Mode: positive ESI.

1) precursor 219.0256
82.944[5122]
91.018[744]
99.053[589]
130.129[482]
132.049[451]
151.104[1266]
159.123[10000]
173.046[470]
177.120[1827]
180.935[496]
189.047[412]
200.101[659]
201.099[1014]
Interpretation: Reads as inorganic or metal-containing ion. This scan alone may not settle the call. (p = 0.78). Retention 114 s.

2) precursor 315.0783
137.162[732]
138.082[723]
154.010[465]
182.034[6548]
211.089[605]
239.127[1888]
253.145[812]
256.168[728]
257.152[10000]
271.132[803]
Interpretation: Best ion formula, uncertain: C10H16N2NaO8+. This scan alone may not settle the call. Some main peaks are unassigned, so the spectrum may be mixed. Retention 116 s.

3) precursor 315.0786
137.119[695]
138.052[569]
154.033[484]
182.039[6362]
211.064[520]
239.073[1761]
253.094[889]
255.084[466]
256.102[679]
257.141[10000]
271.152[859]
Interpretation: Best ion formula, uncertain: C10H16N2NaO8+. This scan alone may not settle the call. Some main peaks are unassigned, so the spectrum may be mixed. Retention 113 s.

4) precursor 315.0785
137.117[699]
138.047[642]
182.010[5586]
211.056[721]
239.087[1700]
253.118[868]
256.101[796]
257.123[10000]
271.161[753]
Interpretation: Best ion formula, uncertain: C10H16N2NaO8+. This scan alone may not settle the call. Some main peaks are unassigned, so the spectrum may be mixed. Retention 116 s.

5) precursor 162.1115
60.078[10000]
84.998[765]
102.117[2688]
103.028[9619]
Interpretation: Best ion formula, uncertain: C7H16NO3+. Some main peaks are unassigned, so the spectrum may be mixed. Retention 115 s.

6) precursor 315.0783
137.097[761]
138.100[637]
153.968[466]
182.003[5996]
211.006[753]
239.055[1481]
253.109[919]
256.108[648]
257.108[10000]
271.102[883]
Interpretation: Best ion formula, uncertain: C10H16N2NaO8+. This scan alone may not settle the call. Some main peaks are unassigned, so the spectrum may be mixed. Retention 115 s.

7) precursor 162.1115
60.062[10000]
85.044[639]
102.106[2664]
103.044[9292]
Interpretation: Composition C7H16NO3+; not identified further. This scan alone may not settle the call. Some main peaks are unassigned, so the spectrum may be mixed. Retention 115 s.

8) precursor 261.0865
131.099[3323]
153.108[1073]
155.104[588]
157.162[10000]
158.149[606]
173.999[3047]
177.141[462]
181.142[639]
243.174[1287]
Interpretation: Composition C8H18N2NaO4S+; not identified further. This scan alone may not settle the call. Some main peaks are unassigned, so the spectrum may be mixed. Retention 111 s.

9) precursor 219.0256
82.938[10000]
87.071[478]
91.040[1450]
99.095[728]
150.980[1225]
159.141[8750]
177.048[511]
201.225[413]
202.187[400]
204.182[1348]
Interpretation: Reads as inorganic or metal-containing ion. This scan alone may not settle the call. (p = 0.78). Retention 111 s.

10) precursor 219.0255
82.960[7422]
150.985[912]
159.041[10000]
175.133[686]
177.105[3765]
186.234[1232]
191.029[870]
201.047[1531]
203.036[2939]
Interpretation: Reads as inorganic or metal-containing ion. This scan alone may not settle the call. (p = 0.76). Retention 113 s.

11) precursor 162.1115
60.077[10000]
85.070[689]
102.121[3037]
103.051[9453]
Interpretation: Best ion formula, uncertain: C7H16NO3+. This scan alone may not settle the call. Some main peaks are unassigned, so the spectrum may be mixed. Retention 113 s.

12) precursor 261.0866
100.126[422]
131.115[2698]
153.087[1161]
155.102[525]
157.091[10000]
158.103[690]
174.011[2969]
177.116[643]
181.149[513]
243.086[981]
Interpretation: Composition C8H18N2NaO4S+; not identified further. This scan alone may not settle the call. Retention 111 s.

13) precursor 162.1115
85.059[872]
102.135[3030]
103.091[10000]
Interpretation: Best ion formula, uncertain: C7H16NO3+. This scan alone may not settle the call. Some main peaks are unassigned, so the spectrum may be mixed. Retention 117 s.

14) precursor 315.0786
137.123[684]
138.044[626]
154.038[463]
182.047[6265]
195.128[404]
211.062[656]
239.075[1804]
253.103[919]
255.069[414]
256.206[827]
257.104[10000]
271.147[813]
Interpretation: Best ion formula, uncertain: C10H16N2NaO8+. Some main peaks are unassigned, so the spectrum may be mixed. Retention 114 s.

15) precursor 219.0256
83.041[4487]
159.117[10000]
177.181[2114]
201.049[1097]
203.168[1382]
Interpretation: Reads as inorganic or metal-containing ion. This scan alone may not settle the call. (p = 0.78). Retention 112 s.

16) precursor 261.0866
100.135[439]
131.112[2888]
153.071[950]
155.120[501]
157.133[10000] [C8H17N2O+ (piece *CCN1CCN(CCO)CC1)]
173.994[3110]
177.098[510]
181.144[473]
225.097[421]
243.080[904]
Interpretation: [M+Na]+ of C8H18N2O4S, probably 4-(2-Hydroxyethyl)-1-piperazineethanesulfonic acid, O=S(=O)(O)CCN1CCN(CCO)CC1. This scan alone may not settle the call. (p = 0.87). Retention 112 s.
Ranked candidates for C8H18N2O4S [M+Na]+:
4-(2-Hydroxyethyl)-1-piperazineethanesulfonic acid, O=S(=O)(O)CCN1CCN(CCO)CC1, p=87%
other, p=13%

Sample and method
Sample origin: Homo sapiens
MS platform: LTQ Orbitrap Velos (Thermo Scientific)
This injection: material: maternal plasma
Title: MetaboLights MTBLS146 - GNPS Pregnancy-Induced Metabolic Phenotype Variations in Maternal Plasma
Keywords: Homo sapiens
